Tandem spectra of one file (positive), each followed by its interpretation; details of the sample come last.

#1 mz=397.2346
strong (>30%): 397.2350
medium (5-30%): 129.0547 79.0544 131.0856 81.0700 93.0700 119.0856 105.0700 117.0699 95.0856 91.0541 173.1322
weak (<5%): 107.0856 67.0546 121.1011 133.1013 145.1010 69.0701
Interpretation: Ion formula probably C23H34NaO4+. (p = 0.66). It comes off at 4.4 min.

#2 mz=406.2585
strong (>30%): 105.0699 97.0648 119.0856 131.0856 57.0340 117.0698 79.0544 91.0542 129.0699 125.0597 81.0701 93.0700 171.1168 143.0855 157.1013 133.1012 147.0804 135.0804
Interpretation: Likely formula C23H32O5 ([M+NH4]+, ion C23H36NO5+). (p = 0.77). It comes off at 4.4 min.

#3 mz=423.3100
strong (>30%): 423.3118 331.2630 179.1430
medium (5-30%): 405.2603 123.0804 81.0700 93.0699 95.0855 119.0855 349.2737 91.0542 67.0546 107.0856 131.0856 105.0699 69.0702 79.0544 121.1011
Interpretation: Likely formula C25H42O5 ([M+H]+, ion C25H43O5+). (p = 0.80). It comes off at 4.5 min.
Chance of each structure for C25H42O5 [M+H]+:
  0.16 CCCCCc1oc(C=CCCCCCCCCC(=O)OCC(O)CO)c(C)c1C (in silico)
  0.84 none of these

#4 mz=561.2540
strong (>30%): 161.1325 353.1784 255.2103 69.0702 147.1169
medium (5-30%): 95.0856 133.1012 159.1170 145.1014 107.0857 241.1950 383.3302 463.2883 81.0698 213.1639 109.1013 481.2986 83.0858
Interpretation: Mass differences fit SO3 to 481.2986. Ion formula probably C27H45O8S2+. Likely class: Steroids and steroid derivatives. (p = 0.74). It comes off at 4.6 min.

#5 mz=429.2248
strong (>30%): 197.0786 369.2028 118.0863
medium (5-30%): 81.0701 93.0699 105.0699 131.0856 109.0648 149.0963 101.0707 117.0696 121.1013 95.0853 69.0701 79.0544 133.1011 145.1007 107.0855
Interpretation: Mass differences fit C2H4O2 to 369.2028. Likely formula C23H34O6 ([M+Na]+, ion C23H34NaO6+). Another ion of the same compound would help confirm this. (p = 0.84). It comes off at 4.7 min.

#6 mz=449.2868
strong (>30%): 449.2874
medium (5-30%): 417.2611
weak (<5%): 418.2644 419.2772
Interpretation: Mass differences fit CH4O to 417.2611. Ion formula probably C24H42NaO6+. (p = 0.75). It comes off at 4.7 min.

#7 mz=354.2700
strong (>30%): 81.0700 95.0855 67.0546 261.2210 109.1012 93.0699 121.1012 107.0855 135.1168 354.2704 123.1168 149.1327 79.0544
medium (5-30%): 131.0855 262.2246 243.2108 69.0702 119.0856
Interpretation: Fragments with one fitting formula: 109.1012 C8H13+, 95.0855 C7H11+, 93.0699 C7H9+, 81.0700 C6H9+, 67.0546 C5H7+. It comes off at 4.8 min.

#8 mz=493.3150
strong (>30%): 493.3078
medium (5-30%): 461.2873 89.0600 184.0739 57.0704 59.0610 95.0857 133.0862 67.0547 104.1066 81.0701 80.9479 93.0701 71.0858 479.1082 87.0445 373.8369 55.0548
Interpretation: Fragments with one fitting formula: 133.0862 C6H13O3+, 95.0857 C7H11+, 89.0600 C4H9O2+, 59.0610 C2H7N2+, 57.0704 C4H9+. Possible markers: 133.0862 (polyethylene glycol unit), 89.0600 (polyethylene glycol unit). It comes off at 4.9 min.

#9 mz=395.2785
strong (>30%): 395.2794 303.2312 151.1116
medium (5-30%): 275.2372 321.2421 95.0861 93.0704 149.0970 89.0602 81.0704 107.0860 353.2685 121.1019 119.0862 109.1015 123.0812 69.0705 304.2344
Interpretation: Mass differences fit C2H2O to 353.2685. Likely formula C23H38O5 ([M+H]+, ion C23H39O5+). (p = 0.70). It comes off at 5.3 min.

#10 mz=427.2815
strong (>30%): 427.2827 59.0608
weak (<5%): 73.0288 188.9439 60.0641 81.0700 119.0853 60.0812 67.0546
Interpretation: Fragments with one fitting formula: 73.0288 C3H5O2+, 59.0608 C2H7N2+. It comes off at 5.3 min.

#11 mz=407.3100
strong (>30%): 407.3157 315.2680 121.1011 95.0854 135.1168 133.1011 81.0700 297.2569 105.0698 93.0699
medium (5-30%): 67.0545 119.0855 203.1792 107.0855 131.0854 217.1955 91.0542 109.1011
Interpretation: Fragments with one fitting formula: 135.1168 C10H15+, 133.1011 C10H13+, 121.1011 C9H13+, 95.0854 C7H11+, 81.0700 C6H9+. It comes off at 5.3 min.

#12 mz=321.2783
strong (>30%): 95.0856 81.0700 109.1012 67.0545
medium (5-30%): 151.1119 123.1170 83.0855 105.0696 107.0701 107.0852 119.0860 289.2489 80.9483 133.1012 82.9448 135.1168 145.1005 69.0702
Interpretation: A weak lead: FA 20:2;O methyl ester, C21H38O3, [M+H-H2O]+. (p = 0.80). It comes off at 5.4 min.

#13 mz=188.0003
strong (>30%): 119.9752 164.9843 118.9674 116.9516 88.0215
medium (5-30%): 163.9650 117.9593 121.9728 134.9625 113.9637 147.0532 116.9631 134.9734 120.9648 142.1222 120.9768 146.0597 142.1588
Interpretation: Likely inorganic or metal-containing ion. (p = 0.80). It comes off at 5.4 min.

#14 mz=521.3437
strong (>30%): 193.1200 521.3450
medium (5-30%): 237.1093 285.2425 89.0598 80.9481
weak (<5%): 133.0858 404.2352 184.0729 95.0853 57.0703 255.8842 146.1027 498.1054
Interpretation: Fragments with one fitting formula: 89.0598 C4H9O2+. Ranked ion formulas (unconfirmed): C28H50NaO7+, score 0.48. It comes off at 5.5 min.

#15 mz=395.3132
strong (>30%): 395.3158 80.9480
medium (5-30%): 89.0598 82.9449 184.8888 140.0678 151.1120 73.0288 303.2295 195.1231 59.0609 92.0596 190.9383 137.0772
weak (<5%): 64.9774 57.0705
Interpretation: Fragments with one fitting formula: 151.1120 C10H15O+, 89.0598 C4H9O2+, 73.0288 C3H5O2+, 59.0609 C2H7N2+, 57.0705 C4H9+. Possible markers: 89.0598 (polyethylene glycol unit). It comes off at 5.6 min.

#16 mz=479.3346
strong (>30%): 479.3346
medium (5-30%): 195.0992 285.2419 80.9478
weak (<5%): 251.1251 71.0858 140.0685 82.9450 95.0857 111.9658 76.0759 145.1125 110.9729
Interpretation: Likely formula C26H48O6 ([M+Na]+, ion C26H48NaO6+). Likely class: Glycerolipids. (p = 0.96). It comes off at 5.7 min.

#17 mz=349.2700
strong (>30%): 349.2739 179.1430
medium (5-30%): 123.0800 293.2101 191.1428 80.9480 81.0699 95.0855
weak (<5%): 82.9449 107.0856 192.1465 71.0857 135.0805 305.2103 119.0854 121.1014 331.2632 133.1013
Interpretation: Fragments with one fitting formula: 135.0805 C9H11O+, 107.0856 C8H11+, 95.0855 C7H11+, 81.0699 C6H9+, 71.0857 C5H11+. It comes off at 5.7 min.

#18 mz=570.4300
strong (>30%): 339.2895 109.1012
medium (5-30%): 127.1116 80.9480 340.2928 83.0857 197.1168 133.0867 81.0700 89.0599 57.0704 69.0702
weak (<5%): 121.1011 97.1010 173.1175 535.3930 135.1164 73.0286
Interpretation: Fragments with one fitting formula: 133.0867 C6H13O3+, 109.1012 C8H13+, 89.0599 C4H9O2+, 83.0857 C6H11+, 81.0700 C6H9+. It comes off at 5.9 min.

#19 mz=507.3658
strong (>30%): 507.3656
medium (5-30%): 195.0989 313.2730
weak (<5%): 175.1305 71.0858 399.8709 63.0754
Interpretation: Ion formula probably C28H52NaO6+. It comes off at 6.0 min.

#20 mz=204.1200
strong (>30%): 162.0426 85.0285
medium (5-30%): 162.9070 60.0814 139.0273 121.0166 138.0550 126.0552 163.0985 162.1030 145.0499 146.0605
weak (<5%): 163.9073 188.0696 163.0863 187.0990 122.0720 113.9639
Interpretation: Fragments with one fitting formula: 60.0814 C3H10N+. It comes off at 6.0 min.

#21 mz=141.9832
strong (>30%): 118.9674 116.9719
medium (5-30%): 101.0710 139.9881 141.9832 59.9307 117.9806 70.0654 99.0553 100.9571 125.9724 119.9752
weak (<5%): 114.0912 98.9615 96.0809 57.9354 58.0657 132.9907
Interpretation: Likely inorganic or metal-containing ion. (p = 0.80). It comes off at 6.3 min.

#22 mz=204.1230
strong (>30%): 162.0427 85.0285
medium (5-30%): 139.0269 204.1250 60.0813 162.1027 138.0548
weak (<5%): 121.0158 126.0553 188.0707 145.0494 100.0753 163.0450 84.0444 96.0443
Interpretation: Composition C9H18NO4+; not identified further. Much of the strong signal is not assigned to this ion. It comes off at 6.8 min.

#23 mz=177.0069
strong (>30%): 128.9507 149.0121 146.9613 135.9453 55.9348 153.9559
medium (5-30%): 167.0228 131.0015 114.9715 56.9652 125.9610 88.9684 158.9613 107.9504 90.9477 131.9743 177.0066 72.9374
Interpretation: Likely iron adduct ion: FeC2H9N4O2+. (p = 0.91). It comes off at 8.5 min.

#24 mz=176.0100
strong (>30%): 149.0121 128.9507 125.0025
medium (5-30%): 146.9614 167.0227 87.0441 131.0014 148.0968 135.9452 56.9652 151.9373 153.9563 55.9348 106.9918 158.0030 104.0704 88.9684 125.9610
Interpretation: Fragments with one fitting formula: 87.0441 C4H7O2+. It comes off at 9.3 min.

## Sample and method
Source given for the study: environmental samples
Instrument: Q Exactive
Study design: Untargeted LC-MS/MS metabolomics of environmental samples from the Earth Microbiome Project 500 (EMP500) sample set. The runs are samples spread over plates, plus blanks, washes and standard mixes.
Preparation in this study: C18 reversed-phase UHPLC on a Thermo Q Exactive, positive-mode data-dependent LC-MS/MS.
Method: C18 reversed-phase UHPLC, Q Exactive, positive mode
Title: EMP 500 Metabolomics
MassIVE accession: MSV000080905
